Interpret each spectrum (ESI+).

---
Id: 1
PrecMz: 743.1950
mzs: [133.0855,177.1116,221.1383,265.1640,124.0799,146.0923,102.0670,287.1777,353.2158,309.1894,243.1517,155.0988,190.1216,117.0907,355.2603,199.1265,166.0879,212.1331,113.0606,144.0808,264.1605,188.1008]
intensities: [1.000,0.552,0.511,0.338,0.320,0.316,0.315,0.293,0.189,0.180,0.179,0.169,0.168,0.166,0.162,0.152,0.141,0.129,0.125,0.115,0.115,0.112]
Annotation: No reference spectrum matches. Formula: undetermined. Low-mass fragments fit 144.0808 C10H10N+. Elutes at 280 s.

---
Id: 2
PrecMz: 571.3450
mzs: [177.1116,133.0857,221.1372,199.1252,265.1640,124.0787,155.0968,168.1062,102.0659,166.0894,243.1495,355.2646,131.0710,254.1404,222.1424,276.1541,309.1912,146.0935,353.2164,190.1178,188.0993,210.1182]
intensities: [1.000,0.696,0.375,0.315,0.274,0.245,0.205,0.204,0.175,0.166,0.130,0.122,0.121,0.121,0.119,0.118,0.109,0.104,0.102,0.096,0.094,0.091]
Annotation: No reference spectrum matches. Formula: undetermined. Low-mass fragments fit 131.0710 C6H11O3+, 102.0659 C3H8N3O+. Elutes at 272 s.

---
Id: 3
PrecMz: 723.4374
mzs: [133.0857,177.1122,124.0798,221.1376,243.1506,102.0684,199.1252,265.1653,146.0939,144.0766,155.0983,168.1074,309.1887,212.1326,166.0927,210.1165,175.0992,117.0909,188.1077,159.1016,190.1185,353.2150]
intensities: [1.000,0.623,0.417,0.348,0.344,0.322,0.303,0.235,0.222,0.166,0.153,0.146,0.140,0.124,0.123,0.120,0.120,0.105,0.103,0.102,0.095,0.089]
annotation: ["C6H13O3+","C8H17O4+",null,"C10H21O5+",null,null,null,"C12H25O6+",null,null,null,null,"C14H29O7+",null,null,null,null,"C6H13O2+",null,"C8H15O3+",null,"C16H33O8+"]
Annotation: [M+H]+ of C32H66O17; best candidate, uncertain: HO-PEG16-OH, OCCOCCOCCOCCOCCOCCOCCOCCOCCOCCOCCOCCOCCOCCOCCOCCO. (p = 0.67). Elutes at 278 s.
Candidates for C32H66O17 [M+H]+, with the chance of each: HO-PEG16-OH, OCCOCCOCCOCCOCCOCCOCCOCCOCCOCCOCCOCCOCCOCCOCCOCCO: 67% | none of these: 33%

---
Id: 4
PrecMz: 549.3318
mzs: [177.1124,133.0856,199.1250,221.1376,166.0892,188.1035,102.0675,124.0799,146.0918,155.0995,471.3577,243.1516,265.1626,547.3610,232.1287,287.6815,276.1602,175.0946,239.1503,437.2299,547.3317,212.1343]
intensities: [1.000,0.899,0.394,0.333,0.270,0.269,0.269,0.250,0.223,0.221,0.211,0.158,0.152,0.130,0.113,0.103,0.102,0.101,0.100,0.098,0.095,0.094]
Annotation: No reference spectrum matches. Formula: undetermined. Low-mass fragments fit 146.0918 C5H12N3O2+. Elutes at 271 s.

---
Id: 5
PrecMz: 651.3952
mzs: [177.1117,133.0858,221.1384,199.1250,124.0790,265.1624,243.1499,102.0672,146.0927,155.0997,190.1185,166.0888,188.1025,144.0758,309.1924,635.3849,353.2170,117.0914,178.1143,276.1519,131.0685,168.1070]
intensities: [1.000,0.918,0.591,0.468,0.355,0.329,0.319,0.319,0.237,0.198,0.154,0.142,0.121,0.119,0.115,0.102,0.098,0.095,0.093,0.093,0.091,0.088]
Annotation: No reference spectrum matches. Formula: undetermined. Low-mass fragments fit 144.0758 C5H10N3O2+, 117.0914 C6H13O2+. Elutes at 275 s.

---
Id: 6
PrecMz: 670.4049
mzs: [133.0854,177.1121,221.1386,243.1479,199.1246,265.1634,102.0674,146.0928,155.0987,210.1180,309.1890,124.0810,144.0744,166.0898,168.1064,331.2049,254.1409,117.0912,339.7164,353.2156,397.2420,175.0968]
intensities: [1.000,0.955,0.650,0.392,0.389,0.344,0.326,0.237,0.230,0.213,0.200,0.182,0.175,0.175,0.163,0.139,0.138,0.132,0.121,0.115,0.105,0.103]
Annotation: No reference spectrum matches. Formula: undetermined. Low-mass fragments fit 117.0912 C6H13O2+. Elutes at 276 s.

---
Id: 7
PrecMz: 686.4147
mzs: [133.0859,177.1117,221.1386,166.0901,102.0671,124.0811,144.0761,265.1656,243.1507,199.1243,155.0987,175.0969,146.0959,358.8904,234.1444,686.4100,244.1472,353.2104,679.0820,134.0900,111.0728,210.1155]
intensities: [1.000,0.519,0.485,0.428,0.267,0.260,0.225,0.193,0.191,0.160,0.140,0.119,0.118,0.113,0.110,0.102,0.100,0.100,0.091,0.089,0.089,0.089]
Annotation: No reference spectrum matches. Formula: undetermined. Low-mass fragments fit 146.0959 C10H12N+, 144.0761 C5H10N3O2+. Elutes at 268 s.

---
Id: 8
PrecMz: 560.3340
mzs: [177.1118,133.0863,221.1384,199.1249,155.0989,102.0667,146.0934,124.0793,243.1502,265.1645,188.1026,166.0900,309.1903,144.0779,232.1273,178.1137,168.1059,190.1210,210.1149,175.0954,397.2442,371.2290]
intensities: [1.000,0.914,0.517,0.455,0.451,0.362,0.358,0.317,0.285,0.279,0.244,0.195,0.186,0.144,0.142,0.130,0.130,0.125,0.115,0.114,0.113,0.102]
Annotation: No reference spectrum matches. Formula: undetermined. Low-mass fragments fit 133.0863 C6H13O3+. Elutes at 271 s.

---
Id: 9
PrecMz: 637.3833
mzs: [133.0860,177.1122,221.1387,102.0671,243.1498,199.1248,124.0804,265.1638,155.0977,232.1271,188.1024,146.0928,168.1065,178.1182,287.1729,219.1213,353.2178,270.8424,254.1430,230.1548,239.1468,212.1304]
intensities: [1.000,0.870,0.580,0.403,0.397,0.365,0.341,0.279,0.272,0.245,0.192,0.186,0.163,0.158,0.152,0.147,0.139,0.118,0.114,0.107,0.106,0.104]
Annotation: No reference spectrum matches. Formula: undetermined. Low-mass fragments fit 133.0860 C6H13O3+. Elutes at 275 s.

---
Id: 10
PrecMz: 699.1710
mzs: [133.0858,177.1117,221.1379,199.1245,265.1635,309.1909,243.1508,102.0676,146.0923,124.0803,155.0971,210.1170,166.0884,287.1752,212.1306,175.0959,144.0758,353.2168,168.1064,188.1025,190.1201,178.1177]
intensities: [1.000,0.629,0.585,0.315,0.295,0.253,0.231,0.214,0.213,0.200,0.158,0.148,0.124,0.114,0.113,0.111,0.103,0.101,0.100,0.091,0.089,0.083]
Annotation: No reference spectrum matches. Formula: undetermined. Low-mass fragments fit 144.0758 C5H10N3O2+. Elutes at 278 s.

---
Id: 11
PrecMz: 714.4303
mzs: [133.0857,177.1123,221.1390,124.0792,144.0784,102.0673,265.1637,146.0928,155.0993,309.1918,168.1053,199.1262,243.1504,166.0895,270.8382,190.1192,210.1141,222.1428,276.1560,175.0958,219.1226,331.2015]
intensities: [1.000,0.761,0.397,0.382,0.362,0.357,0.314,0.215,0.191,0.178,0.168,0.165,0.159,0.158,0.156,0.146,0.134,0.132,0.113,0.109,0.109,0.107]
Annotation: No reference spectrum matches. Formula: undetermined. Elutes at 278 s.

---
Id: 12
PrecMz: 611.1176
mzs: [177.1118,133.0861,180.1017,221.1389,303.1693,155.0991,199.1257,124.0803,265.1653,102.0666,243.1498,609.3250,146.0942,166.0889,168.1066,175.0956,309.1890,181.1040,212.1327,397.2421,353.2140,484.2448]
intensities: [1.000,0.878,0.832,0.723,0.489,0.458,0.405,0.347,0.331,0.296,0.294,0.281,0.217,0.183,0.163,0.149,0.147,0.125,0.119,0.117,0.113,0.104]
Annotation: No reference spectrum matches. Formula: undetermined. Low-mass fragments fit 133.0861 C6H13O3+. Elutes at 274 s.

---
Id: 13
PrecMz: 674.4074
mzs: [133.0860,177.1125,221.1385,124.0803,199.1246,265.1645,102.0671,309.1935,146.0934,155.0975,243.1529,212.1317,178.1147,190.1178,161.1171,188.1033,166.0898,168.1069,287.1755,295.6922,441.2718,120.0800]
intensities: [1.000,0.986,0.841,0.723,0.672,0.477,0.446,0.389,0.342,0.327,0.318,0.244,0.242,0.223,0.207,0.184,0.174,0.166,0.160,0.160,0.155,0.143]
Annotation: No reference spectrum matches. Formula: undetermined. Low-mass fragments fit 133.0860 C6H13O3+, 120.0800 C8H10N+. Elutes at 277 s.

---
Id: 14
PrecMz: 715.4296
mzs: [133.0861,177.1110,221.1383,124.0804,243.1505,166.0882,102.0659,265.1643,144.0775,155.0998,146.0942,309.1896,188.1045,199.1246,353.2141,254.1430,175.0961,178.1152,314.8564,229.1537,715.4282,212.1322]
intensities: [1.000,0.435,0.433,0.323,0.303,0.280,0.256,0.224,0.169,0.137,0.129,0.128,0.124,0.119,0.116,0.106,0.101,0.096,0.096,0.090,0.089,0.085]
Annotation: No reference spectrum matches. Formula: undetermined. Low-mass fragments fit 133.0861 C6H13O3+, 102.0659 C3H8N3O+. Elutes at 269 s.

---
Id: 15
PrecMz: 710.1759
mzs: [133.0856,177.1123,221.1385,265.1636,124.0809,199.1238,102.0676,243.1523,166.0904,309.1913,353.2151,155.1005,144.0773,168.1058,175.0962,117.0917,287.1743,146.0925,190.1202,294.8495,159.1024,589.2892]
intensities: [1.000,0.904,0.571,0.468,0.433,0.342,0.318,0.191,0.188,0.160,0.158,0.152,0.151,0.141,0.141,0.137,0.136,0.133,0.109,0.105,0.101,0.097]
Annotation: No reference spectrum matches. Formula: undetermined. Low-mass fragments fit 117.0917 C6H13O2+. Elutes at 278 s.

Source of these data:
Organism or sample type: Homo sapiens
MS platform: maXis
Study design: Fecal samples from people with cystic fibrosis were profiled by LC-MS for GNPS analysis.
Sample: clinical group: cystic fibrosis; material: feces
Dataset: CF Fecal study
MassIVE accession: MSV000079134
